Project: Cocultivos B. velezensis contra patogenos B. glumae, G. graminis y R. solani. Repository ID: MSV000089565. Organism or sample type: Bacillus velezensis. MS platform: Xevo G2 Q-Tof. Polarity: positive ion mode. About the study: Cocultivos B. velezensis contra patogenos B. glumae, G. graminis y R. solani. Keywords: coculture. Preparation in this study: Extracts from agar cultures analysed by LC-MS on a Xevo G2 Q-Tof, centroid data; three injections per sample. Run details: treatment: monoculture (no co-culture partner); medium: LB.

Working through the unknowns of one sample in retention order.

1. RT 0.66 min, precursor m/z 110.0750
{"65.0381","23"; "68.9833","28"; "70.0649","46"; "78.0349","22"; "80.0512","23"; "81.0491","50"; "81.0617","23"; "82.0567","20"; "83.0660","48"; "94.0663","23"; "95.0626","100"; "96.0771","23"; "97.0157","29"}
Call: No annotation.

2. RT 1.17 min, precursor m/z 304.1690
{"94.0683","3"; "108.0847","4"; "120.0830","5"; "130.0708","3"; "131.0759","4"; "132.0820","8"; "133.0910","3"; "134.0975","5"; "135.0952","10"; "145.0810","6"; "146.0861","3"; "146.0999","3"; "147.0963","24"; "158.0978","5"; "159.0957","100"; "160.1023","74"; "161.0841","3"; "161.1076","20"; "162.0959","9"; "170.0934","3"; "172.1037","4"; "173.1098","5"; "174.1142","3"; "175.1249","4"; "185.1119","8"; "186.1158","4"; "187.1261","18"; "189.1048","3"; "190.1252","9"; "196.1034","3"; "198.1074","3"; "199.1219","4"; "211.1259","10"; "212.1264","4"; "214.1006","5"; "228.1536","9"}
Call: By mass alone: 158.0978 C11H12N+, 132.0820 C9H10N+.

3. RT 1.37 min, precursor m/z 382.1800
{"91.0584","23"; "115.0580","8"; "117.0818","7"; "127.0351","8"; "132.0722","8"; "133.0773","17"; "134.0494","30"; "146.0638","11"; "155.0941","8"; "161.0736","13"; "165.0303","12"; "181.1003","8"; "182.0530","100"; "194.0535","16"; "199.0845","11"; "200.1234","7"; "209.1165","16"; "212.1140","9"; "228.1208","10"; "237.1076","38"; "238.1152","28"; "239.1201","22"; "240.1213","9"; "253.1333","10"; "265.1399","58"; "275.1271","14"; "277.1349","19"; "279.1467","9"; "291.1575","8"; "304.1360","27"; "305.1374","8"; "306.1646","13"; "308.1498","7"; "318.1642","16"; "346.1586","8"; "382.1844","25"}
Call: Losses from the precursor: CH2O2 + H2O to 318.1642. By mass alone: 133.0773 C8H9N2+.

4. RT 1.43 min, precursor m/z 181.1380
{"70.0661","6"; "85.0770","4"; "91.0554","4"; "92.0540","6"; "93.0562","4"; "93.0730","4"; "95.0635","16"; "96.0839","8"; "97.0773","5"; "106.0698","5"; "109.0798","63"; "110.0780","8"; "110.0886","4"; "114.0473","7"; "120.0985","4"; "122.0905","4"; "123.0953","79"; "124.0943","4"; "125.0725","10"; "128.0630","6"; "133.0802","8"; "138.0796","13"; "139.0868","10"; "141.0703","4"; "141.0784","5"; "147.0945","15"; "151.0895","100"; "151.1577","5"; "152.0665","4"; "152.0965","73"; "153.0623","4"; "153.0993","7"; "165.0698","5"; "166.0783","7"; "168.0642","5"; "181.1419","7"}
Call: Not annotated.

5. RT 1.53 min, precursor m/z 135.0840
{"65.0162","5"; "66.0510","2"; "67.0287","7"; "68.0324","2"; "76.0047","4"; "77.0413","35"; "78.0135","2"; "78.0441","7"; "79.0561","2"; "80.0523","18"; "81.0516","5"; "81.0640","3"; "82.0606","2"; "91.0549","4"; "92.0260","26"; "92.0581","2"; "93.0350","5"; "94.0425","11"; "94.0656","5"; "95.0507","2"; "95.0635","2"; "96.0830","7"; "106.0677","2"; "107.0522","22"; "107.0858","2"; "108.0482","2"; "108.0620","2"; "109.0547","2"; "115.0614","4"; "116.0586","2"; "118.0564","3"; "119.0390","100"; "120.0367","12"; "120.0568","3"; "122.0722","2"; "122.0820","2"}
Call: Losses from the precursor: C2H4 to 107.0522.

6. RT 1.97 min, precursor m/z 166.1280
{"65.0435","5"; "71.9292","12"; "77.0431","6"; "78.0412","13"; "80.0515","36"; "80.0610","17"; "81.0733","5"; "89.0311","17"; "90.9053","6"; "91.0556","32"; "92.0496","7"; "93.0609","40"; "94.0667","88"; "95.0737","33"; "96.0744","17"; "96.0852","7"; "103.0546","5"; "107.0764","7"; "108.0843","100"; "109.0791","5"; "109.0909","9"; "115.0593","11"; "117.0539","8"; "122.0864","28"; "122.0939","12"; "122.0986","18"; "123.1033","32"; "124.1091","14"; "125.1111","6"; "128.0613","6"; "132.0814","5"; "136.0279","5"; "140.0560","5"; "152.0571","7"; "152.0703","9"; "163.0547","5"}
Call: No confident match or formula.

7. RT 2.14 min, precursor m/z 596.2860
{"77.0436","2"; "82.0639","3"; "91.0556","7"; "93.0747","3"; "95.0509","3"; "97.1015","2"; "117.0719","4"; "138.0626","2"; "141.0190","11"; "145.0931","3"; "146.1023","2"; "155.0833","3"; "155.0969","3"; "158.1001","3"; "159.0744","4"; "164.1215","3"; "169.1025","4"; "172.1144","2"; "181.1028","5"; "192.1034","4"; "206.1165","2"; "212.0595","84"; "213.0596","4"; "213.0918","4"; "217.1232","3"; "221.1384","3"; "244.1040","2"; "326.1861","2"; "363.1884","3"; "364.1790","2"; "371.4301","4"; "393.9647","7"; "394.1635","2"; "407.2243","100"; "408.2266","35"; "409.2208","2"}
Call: By mass alone: 91.0556 C7H7+. Ranked ion formulas (unconfirmed): C28H42N3O11+, score 0.10.

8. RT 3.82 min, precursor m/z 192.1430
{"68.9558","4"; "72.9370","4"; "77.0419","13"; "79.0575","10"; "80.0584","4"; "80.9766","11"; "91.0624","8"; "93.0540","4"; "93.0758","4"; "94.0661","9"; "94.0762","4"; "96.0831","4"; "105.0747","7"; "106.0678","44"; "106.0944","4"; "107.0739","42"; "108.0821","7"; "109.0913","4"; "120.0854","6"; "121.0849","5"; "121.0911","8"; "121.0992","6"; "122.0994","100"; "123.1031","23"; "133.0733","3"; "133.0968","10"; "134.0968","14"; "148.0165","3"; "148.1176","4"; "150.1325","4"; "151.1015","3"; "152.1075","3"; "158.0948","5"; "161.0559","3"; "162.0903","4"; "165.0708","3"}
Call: Unassigned.

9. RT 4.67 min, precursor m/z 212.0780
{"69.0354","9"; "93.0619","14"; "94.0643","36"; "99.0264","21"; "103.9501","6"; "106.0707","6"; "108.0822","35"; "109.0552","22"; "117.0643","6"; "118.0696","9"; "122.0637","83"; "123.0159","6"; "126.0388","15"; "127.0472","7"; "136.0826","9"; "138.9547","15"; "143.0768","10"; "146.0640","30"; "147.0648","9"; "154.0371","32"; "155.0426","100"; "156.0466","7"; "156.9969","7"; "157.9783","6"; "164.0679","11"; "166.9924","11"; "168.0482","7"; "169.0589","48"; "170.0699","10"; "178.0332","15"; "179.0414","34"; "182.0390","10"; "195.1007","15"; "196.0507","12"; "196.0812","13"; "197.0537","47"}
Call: Unassigned.

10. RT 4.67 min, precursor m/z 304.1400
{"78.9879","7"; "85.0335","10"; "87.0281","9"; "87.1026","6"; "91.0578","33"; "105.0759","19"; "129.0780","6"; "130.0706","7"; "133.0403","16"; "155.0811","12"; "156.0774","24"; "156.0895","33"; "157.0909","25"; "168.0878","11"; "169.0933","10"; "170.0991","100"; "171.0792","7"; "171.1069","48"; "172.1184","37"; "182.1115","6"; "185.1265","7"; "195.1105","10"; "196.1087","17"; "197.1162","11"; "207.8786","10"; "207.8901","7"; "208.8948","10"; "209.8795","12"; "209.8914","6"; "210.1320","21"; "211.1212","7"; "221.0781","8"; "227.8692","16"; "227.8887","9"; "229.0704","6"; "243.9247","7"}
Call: By mass alone: 156.0774 C6H10N3O2+.

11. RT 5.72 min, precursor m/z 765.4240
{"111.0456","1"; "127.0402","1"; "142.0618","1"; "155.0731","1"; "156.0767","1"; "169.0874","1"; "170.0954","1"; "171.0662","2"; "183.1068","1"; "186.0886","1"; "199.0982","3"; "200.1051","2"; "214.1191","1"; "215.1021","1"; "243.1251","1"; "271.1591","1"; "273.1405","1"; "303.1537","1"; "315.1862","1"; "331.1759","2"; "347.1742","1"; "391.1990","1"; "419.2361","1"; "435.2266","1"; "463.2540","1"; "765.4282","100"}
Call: By mass alone: 142.0618 C5H8N3O2+, 127.0402 C6H7O3+.

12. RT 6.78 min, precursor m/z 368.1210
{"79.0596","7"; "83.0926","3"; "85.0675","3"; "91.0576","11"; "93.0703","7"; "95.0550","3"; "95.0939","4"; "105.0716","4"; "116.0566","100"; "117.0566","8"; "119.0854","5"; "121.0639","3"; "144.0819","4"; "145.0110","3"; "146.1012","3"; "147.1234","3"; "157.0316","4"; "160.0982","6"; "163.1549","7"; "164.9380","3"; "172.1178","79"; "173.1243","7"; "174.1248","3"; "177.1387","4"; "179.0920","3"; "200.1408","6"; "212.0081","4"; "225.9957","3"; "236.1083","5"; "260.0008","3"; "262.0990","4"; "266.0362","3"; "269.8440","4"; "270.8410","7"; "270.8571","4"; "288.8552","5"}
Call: By mass alone: 160.0982 C7H14NO3+, 93.0703 C7H9+.

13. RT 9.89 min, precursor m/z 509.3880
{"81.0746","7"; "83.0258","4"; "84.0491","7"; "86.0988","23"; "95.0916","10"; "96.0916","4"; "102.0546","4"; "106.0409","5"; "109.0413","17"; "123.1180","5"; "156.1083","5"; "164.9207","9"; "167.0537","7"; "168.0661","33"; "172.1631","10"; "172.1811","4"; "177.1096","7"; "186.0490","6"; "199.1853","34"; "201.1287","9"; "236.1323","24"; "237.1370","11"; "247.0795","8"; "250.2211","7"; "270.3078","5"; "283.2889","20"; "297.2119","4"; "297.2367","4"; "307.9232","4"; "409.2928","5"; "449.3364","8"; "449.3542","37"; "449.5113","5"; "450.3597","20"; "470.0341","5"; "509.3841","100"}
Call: By mass alone: 123.1180 C9H15+, 106.0409 C5H4N3+.

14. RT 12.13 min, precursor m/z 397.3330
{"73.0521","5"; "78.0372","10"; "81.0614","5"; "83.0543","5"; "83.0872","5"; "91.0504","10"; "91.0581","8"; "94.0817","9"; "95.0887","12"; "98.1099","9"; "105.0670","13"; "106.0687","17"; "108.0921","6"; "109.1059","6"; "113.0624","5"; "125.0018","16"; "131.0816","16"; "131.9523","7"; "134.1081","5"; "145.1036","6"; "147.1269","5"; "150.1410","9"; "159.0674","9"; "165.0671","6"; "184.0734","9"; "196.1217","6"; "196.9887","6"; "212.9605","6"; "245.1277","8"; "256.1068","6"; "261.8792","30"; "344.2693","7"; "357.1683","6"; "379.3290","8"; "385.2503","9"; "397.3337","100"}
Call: By mass alone: 105.0670 C3H9N2O2+.

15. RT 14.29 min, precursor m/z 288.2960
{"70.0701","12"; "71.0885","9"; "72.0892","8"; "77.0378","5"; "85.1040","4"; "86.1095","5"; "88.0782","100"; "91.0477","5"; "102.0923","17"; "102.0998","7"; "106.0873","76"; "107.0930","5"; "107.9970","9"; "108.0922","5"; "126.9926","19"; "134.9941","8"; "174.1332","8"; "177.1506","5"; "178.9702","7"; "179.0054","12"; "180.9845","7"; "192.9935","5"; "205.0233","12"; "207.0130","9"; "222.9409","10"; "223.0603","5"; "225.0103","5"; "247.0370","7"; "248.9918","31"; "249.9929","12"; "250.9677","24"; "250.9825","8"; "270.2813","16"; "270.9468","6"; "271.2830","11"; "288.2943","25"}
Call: No confident match or formula.

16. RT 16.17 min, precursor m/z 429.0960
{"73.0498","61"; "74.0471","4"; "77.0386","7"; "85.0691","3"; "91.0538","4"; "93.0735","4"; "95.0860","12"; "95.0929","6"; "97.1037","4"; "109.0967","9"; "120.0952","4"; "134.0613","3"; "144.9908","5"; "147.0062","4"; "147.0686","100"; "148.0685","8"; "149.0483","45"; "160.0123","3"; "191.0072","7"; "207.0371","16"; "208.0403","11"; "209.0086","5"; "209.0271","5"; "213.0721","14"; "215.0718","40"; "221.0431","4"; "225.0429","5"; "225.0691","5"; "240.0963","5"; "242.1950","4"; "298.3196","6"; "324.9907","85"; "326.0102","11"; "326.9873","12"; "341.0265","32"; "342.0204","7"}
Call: By mass alone: 95.0860 C7H11+, 77.0386 C6H5+.
